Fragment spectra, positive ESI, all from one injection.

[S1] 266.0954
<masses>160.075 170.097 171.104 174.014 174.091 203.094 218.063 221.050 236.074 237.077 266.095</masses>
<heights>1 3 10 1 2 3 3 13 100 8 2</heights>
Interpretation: Likely metal adduct ion. Confidence 0.78. tR 11.2 min.

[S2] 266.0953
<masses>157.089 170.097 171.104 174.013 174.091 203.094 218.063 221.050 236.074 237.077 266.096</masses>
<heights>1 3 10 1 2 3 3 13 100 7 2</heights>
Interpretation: Likely metal adduct ion. Confidence 0.78. tR 11.3 min.

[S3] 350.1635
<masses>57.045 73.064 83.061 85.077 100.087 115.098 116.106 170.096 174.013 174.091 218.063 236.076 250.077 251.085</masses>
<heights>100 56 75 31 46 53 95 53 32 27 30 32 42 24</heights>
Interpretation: Tentative composition C16H24N5O2S+. Confidence 0.76. tR 11.3 min.
Annotated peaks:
57.045 C2H5N2+
73.064 C4H9O+
83.061 C4H7N2+
85.077 C4H9N2+
100.087 C4H10N3+
115.098 C4H11N4+
218.063 C12H12NOS+
250.077 C10H12N5OS+
251.085 C12H15N2O2S+ (C4H9N3 lost)

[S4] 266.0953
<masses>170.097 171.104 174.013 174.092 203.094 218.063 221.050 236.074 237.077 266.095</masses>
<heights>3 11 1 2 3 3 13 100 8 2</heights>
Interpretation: Likely metal adduct ion. Confidence 0.78. tR 11.3 min.

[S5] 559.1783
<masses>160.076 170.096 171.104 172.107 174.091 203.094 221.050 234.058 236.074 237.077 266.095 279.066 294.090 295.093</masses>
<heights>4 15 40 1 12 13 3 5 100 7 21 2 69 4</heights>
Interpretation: Unassigned. tR 11.3 min.

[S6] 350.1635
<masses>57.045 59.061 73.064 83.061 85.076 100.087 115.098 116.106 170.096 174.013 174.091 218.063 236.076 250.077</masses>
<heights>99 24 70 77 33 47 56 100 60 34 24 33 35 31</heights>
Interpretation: Tentative composition C16H24N5O2S+. Confidence 0.76. tR 11.3 min.
Annotated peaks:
57.045 C2H5N2+
59.061 C2H7N2+
73.064 C4H9O+
83.061 C4H7N2+
85.076 C4H9N2+
100.087 C4H10N3+
115.098 C4H11N4+
218.063 C12H12NOS+
250.077 C10H12N5OS+

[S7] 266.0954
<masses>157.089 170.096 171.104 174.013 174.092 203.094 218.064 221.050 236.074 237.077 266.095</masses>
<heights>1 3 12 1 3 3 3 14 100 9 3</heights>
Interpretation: Likely metal adduct ion. Confidence 0.78. tR 11.3 min.

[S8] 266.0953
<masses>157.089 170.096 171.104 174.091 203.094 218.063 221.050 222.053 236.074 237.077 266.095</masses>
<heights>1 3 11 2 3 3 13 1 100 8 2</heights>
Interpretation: Likely metal adduct ion. Confidence 0.78. tR 11.3 min.

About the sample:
Source given for the study: environmental samples
Method: carbonyl derivatization
Material: fracking fluid
Title: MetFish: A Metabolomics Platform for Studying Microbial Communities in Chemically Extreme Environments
